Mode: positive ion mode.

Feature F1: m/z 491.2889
strong (>30%): 263.141 [C14H19N2O3+] 279.135 [C14H19N2O4+]
medium (5-30%): 264.142 201.124 [C9H17N2O3+] 129.104 229.119 [C10H17N2O4+] 70.067 166.086 [C9H12NO2+] 280.139 136.077 209.091 [C10H13N2O3+] 244.094 [C9H14N3O5+]
weak (<5%): 159.092 [C10H11N2+] 181.100
Likely formula C25H38N4O6 ([M+H]+, ion C25H39N4O6+). This scan alone may not settle the call. Eluted at 3.1 min.
Structure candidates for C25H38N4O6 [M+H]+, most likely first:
- CCC(C)C(NC(=O)C(N)C(C)C)C(=O)N1CCCC1C(=O)NC(Cc1ccc(O)cc1)C(=O)O (in silico): 0.04
- CC(C)CC(N)C(=O)NC(C(=O)N1CCCC1C(=O)NC(Cc1ccc(O)cc1)C(=O)O)C(C)C (in silico): 0.03
- CCC(C)C(N)C(=O)NC(C(=O)N1CCCC1C(=O)NC(Cc1ccc(O)cc1)C(=O)O)C(C)C (in silico): 0.03
- none of these: 0.90

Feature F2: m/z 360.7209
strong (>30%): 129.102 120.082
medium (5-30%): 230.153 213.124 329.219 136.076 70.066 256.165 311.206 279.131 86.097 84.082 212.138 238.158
Small ions: 120.082 C8H10N+, 86.097 C5H12N+, 84.082 C5H10N+, 70.066 C4H8N+. Possible markers: 120.082 (phenylalanine immonium), 70.066 (proline immonium). Eluted at 3.0 min.

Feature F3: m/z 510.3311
strong (>30%): 213.124 [C10H17N2O3+]
medium (5-30%): 171.150 [C9H19N2O+] 199.145 [C10H19N2O2+] 214.128 116.070 [C5H10NO2+]
weak (<5%): 70.067 166.061 [C7H8N3O2+] 197.129 [C10H17N2O2+] 263.140 234.124 169.133 312.195 110.072 200.148
[M+H]+ of C25H43N5O6; probably CC(C)C(N)C(=O)NC(C(=O)NC(C(=O)N1CCCC1C(=O)N1CCCC1C(=O)O)C(C)C)C(C)C or a near isomer. Class: Polypeptides. Eluted at 2.9 min.
Structure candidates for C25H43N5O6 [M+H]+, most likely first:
- CC(C)C(N)C(=O)NC(C(=O)NC(C(=O)N1CCCC1C(=O)N1CCCC1C(=O)O)C(C)C)C(C)C: 0.77
- none of these: 0.23

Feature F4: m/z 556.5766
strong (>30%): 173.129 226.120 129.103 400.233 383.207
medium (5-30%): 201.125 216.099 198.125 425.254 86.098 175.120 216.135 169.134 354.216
Small ions: 169.134 C9H17N2O+, 129.103 C6H13N2O+, 86.098 C5H12N+. Possible markers: 86.098 (leucine or isoleucine immonium). Eluted at 3.2 min.

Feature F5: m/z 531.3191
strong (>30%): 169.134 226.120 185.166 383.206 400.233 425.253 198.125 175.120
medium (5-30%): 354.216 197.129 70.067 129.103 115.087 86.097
Small ions: 169.134 C9H17N2O+, 129.103 C6H13N2O+, 115.087 C5H11N2O+, 86.097 C5H12N+. Possible markers: 86.097 (leucine or isoleucine immonium). Eluted at 3.2 min.

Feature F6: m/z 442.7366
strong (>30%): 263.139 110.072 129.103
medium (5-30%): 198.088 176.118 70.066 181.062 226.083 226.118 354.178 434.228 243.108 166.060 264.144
Small ions: 129.103 C6H13N2O+, 70.066 C4H8N+. Possible markers: 70.066 (proline immonium). Eluted at 2.8 min.

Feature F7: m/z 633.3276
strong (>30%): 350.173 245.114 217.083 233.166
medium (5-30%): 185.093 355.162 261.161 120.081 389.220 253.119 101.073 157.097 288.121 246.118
Small ions: 120.081 C8H10N+. Possible markers: 120.081 (phenylalanine immonium). Eluted at 3.0 min.

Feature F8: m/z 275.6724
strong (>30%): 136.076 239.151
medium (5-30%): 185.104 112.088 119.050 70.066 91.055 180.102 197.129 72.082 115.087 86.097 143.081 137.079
Small ions: 70.066 C4H8N+. Possible markers: 70.066 (proline immonium). Eluted at 2.8 min.

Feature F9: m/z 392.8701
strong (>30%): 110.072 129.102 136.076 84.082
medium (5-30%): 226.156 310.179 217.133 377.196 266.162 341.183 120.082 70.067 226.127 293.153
Small ions: 120.082 C8H10N+, 84.082 C5H10N+. Possible markers: 84.082 (lysine or pipecolate immonium). Eluted at 3.2 min.

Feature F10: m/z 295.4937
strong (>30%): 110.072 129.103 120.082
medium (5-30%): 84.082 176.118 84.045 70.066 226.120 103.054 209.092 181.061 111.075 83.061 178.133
Small ions: 84.045 C4H6NO+, 83.061 C4H7N2+. Possible markers: 84.045 (glutamate or glutamine fragment). Eluted at 2.8 min.

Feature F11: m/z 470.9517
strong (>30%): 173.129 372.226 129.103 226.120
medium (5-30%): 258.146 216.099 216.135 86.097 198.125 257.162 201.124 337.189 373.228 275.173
Small ions: 129.103 C6H13N2O+, 86.097 C5H12N+. Possible markers: 86.097 (leucine or isoleucine immonium). Eluted at 3.0 min.

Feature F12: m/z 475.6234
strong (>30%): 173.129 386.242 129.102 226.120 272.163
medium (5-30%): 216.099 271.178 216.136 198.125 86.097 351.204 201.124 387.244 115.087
Small ions: 115.087 C5H11N2O+, 86.097 C5H12N+. Possible markers: 86.097 (leucine or isoleucine immonium). Eluted at 3.1 min.

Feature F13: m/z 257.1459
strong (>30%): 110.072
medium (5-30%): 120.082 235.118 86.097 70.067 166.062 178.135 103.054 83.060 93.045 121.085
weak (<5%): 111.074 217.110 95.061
Small ions: 120.082 C8H10N+, 86.097 C5H12N+. Possible markers: 120.082 (phenylalanine immonium). Eluted at 2.9 min.

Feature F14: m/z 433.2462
strong (>30%): 120.081 [C8H10N+] 219.151 [C13H19N2O+] 116.071 [C5H10NO2+] 187.109 [C8H15N2O3+] 247.147 [C19H19+]
medium (5-30%): 220.154 143.119 [C7H15N2O+] 121.083 86.098 [C5H12N+] 230.160 248.148 188.113 70.067
weak (<5%): 171.114 [C8H15N2O2+]
[M+H]+ of C22H32N4O5; probably CC(NC(=O)C(NC(=O)C(N)Cc1ccccc1)C(C)C)C(=O)N1CCCC1C(=O)O or a near isomer. Class: Polypeptides. Eluted at 3.0 min.
Structure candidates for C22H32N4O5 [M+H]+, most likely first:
- CC(NC(=O)C(NC(=O)C(N)Cc1ccccc1)C(C)C)C(=O)N1CCCC1C(=O)O: 0.76
- none of these: 0.24

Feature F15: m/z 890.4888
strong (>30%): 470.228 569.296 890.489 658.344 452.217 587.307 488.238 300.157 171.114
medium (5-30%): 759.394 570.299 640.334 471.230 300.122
Unknown. Eluted at 3.2 min.

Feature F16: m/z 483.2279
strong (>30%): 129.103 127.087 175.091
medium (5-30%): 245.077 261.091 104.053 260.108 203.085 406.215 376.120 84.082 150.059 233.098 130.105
Small ions: 127.087 C6H11N2O+, 84.082 C5H10N+. Eluted at 2.9 min.

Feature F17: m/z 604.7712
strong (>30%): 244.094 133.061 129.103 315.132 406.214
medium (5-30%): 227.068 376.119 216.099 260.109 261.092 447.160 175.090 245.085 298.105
Small ions: 129.103 C6H13N2O+. Eluted at 3.1 min.

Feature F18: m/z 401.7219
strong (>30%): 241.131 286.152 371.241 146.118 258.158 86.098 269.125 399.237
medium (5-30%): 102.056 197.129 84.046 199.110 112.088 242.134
Small ions: 102.056 C4H8NO2+. Eluted at 3.3 min.

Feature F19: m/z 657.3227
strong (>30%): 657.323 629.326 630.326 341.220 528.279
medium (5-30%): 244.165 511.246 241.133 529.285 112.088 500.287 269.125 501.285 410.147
Precursor loses CO to 629.326, C5H7NO3 to 528.279. Eluted at 2.9 min.

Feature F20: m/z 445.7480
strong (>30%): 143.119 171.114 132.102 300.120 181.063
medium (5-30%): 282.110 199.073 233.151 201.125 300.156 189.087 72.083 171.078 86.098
Small ions: 143.119 C7H15N2O+. Eluted at 3.2 min.

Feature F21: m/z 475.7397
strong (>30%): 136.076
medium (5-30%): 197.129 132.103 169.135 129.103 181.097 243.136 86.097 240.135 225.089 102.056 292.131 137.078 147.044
Small ions: 169.135 C9H17N2O+, 132.103 C6H14NO2+, 129.103 C6H13N2O+, 102.056 C4H8NO2+, 86.097 C5H12N+. Eluted at 2.9 min.

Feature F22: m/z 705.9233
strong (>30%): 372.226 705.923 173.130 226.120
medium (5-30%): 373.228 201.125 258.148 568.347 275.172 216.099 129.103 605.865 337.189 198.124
Small ions: 129.103 C6H13N2O+. Eluted at 3.0 min.

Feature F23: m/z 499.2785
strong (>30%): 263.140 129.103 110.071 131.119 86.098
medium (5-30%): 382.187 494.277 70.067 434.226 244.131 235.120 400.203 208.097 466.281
Small ions: 131.119 C6H15N2O+. Eluted at 3.1 min.

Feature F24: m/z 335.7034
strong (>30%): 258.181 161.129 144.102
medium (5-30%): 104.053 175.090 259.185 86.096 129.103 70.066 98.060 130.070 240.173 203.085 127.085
Small ions: 86.096 C5H12N+, 70.066 C4H8N+. Possible markers: 86.096 (leucine or isoleucine immonium). Eluted at 2.8 min.

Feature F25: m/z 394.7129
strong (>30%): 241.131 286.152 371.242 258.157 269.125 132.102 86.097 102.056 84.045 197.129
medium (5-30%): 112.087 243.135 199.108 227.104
Small ions: 132.102 C6H14NO2+, 102.056 C4H8NO2+, 86.097 C5H12N+, 84.045 C4H6NO+. Possible markers: 86.097 (leucine or isoleucine immonium), 84.045 (glutamate or glutamine fragment). Eluted at 2.9 min.

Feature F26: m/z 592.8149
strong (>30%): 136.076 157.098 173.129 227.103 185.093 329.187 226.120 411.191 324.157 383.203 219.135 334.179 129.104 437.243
Small ions: 136.076 C8H10NO+. Possible markers: 136.076 (tyrosine immonium). Eluted at 3.2 min.

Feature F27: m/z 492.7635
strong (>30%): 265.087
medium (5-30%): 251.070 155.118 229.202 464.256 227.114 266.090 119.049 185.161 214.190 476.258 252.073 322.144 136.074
No confident match or formula. Eluted at 3.0 min.

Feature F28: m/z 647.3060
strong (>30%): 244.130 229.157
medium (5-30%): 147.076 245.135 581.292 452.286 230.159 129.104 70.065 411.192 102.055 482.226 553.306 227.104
Small ions: 147.076 C5H11N2O3+, 129.104 C6H13N2O+, 102.055 C4H8NO2+, 70.065 C4H8N+. Eluted at 3.0 min.

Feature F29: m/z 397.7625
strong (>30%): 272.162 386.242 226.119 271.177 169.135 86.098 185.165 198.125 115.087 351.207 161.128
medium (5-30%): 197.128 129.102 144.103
Small ions: 169.135 C9H17N2O+, 144.103 C7H14NO2+, 115.087 C5H11N2O+, 86.098 C5H12N+. Possible markers: 86.098 (leucine or isoleucine immonium). Eluted at 3.0 min.

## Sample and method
Source: Mus musculus
Instrument: impact
Preparation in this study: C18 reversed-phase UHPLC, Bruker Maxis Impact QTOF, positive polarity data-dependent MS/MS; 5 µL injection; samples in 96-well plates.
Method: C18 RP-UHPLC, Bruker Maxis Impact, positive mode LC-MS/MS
